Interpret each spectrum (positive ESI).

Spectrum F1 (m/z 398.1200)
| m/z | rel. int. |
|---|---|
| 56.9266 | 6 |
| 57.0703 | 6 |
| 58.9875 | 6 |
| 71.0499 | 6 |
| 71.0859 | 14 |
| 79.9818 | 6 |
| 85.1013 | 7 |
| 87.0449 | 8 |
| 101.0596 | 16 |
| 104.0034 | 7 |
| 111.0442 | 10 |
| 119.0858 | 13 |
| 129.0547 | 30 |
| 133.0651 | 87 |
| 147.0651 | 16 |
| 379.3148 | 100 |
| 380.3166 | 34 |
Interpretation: Low-mass fragments fit 119.0858 C9H11+, 87.0449 C4H7O2+, 85.1013 C6H13+, 71.0859 C5H11+, 71.0499 C4H7O+, 57.0703 C4H9+. Eluted at 222 s.

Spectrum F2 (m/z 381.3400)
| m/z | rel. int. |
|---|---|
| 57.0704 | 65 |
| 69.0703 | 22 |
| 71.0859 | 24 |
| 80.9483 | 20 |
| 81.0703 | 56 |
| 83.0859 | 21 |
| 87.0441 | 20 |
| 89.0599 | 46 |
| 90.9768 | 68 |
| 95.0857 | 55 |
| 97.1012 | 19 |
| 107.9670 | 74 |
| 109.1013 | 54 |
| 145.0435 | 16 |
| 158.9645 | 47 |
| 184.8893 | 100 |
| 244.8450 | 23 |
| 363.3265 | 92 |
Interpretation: Low-mass fragments fit 109.1013 C8H13+, 97.1012 C7H13+, 95.0857 C7H11+, 89.0599 C4H9O2+, 87.0441 C4H7O2+, 83.0859 C6H11+, 81.0703 C6H9+, 71.0859 C5H11+, 69.0703 C5H9+, 57.0704 C4H9+. Eluted at 320 s.

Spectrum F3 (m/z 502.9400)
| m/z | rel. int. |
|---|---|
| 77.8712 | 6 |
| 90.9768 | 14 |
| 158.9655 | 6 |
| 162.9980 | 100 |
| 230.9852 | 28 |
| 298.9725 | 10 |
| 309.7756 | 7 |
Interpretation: Likely inorganic or metal-containing ion. Eluted at 405 s.

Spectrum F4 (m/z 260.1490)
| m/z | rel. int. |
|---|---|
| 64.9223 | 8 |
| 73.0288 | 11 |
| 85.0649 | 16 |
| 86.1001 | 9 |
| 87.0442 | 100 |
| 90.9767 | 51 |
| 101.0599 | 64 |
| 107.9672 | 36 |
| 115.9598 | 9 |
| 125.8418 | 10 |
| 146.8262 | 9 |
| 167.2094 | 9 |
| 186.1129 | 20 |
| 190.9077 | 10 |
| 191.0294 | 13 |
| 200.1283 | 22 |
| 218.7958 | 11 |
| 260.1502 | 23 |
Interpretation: Neutral losses: C2H4O2 to 200.1283. Low-mass fragments fit 87.0442 C4H7O2+, 73.0288 C3H5O2+. Eluted at 421 s.

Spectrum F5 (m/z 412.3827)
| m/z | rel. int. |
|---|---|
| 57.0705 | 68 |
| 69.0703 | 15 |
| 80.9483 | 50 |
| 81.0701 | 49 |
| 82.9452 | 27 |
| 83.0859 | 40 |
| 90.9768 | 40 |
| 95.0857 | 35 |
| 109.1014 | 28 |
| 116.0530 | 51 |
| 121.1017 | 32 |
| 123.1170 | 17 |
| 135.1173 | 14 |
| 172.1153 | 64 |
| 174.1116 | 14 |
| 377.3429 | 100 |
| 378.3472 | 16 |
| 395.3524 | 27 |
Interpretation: Low-mass fragments fit 135.1173 C10H15+, 123.1170 C9H15+, 121.1017 C9H13+, 109.1014 C8H13+, 95.0857 C7H11+, 83.0859 C6H11+, 81.0701 C6H9+, 69.0703 C5H9+, 57.0705 C4H9+. Eluted at 329 s.

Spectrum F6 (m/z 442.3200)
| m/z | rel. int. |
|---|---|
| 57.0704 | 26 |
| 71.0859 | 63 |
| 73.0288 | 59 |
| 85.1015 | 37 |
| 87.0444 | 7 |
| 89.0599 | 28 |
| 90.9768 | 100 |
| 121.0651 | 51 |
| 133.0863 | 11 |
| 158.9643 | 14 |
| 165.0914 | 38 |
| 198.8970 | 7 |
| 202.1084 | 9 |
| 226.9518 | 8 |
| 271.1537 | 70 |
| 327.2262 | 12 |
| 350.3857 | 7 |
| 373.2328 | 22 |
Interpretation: C24H44NO6+; most likely C24H40O6 as [M+NH4]+. No structure assigned. Eluted at 288 s.
Peaks:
  m/z 271.1537 C14H23O5+
  m/z 202.1084 C9H16NO4+
  m/z 165.0914 C10H13O2+
  m/z 121.0651 C8H9O+
  m/z 87.0444 C4H7O2+
  m/z 85.1015 C6H13+
  m/z 73.0288 C3H5O2+
  m/z 71.0859 C5H11+
  m/z 57.0704 C4H9+

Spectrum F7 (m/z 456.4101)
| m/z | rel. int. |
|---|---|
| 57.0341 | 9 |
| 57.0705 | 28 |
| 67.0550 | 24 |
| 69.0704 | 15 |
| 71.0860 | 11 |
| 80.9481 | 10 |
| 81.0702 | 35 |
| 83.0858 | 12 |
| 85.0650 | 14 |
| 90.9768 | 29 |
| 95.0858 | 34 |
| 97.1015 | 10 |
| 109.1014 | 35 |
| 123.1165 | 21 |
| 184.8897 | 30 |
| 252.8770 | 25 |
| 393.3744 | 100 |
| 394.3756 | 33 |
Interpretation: Low-mass fragments fit 123.1165 C9H15+, 109.1014 C8H13+, 97.1015 C7H13+, 95.0858 C7H11+, 85.0650 C5H9O+, 83.0858 C6H11+, 81.0702 C6H9+, 71.0860 C5H11+, 69.0704 C5H9+, 67.0550 C5H7+, 57.0705 C4H9+, 57.0341 C3H5O+. Eluted at 330 s.

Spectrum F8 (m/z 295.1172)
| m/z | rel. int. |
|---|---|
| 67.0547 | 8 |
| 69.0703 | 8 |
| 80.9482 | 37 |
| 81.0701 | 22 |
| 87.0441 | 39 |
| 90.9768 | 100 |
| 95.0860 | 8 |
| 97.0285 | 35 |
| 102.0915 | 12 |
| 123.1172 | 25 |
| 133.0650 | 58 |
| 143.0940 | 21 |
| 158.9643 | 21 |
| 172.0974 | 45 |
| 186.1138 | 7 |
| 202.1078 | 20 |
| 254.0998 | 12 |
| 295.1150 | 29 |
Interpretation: Tentative composition C15H19O6+. A better scan would help confirm this. Some main peaks are unassigned, so the spectrum may be mixed. Eluted at 228 s.

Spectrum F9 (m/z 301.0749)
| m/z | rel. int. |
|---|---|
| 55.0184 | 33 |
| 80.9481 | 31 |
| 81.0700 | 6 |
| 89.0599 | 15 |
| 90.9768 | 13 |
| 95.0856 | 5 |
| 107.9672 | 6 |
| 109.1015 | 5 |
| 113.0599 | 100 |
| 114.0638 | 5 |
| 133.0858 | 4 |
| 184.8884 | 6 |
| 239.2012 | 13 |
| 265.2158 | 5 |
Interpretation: Low-mass fragments fit 109.1015 C8H13+, 89.0599 C4H9O2+, 81.0700 C6H9+, 55.0184 C3H3O+. Eluted at 319 s.

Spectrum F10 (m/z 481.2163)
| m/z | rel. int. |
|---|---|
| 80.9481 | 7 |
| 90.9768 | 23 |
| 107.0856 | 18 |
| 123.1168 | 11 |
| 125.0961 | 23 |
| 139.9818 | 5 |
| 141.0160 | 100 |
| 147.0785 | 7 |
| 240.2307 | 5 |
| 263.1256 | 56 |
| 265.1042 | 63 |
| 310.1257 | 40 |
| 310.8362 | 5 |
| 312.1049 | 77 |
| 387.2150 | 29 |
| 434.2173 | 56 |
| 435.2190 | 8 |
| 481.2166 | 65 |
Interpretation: Tentative composition C21H34N2NaO9+. Eluted at 241 s.
Peaks:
  m/z 481.2166 C21H34N2NaO9+ precursor
  m/z 387.2150 C18H31N2O7+ loss of C3H3NaO2
  m/z 312.1049 C12H19NNaO7+
  m/z 310.1257 C13H21NNaO6+
  m/z 147.0785 C8H12NaO+
  m/z 141.0160 C4H6NaO4+
  m/z 139.9818 CH2NO7+
  m/z 125.0961 C8H13O+
  m/z 123.1168 C9H15+
  m/z 107.0856 C8H11+

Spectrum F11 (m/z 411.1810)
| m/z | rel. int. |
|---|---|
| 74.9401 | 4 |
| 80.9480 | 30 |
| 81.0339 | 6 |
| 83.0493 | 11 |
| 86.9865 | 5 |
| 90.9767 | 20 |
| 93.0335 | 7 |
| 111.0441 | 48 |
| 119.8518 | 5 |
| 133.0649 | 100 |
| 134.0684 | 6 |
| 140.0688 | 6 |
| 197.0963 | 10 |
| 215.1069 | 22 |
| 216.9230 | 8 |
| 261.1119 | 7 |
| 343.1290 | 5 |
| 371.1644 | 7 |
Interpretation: Tentative composition C24H27O6+. Another ion of the same compound would help confirm this. Eluted at 229 s.
Peaks:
  m/z 261.1119 C15H17O4+
  m/z 215.1069 C14H15O2+
  m/z 197.0963 C14H13O+
  m/z 133.0649 C9H9O+
  m/z 111.0441 C6H7O2+
  m/z 93.0335 C6H5O+
  m/z 83.0493 C5H7O+
  m/z 81.0339 C5H5O+

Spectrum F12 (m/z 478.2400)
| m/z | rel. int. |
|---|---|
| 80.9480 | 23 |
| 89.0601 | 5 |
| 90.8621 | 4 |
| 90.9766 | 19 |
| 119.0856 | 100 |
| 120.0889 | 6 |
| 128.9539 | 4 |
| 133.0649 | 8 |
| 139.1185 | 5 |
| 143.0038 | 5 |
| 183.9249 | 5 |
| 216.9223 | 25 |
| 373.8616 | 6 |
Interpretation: Low-mass fragments fit 119.0856 C9H11+, 89.0601 C4H9O2+. Eluted at 255 s.

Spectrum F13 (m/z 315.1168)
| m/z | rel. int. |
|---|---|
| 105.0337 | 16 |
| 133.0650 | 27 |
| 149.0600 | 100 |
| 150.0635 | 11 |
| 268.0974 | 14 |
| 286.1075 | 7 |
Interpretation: Formula candidates: C11H20N2NaO7+ 0.19. Eluted at 215 s.

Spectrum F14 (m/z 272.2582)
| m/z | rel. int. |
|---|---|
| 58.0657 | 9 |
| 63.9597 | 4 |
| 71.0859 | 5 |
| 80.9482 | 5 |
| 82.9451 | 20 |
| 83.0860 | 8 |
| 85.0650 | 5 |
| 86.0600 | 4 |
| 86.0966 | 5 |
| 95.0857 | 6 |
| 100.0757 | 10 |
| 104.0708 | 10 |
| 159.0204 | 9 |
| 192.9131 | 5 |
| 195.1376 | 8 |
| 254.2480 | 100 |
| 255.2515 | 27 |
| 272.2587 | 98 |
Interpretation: C16H34NO2+; most likely C16H33NO2 as [M+H]+. No structure assigned. Eluted at 202 s.
Peaks:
  m/z 272.2587 C16H34NO2+ precursor
  m/z 254.2480 C16H32NO+ loss of H2O
  m/z 104.0708 C4H10NO2+
  m/z 100.0757 C5H10NO+
  m/z 95.0857 C7H11+
  m/z 86.0966 C5H12N+
  m/z 86.0600 C4H8NO+
  m/z 85.0650 C5H9O+
  m/z 83.0860 C6H11+
  m/z 71.0859 C5H11+
  m/z 58.0657 C3H8N+

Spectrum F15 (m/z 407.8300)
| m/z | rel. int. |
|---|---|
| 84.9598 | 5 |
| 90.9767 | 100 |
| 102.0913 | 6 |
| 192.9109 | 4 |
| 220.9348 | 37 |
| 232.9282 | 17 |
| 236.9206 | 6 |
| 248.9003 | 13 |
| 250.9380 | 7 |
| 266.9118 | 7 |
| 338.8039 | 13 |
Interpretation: Likely inorganic or metal-containing ion. Eluted at 468 s.

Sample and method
Mass spectrometer: Q Exactive
Study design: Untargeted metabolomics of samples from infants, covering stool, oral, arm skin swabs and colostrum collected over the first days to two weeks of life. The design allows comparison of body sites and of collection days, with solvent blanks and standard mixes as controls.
Run type: blank
Method: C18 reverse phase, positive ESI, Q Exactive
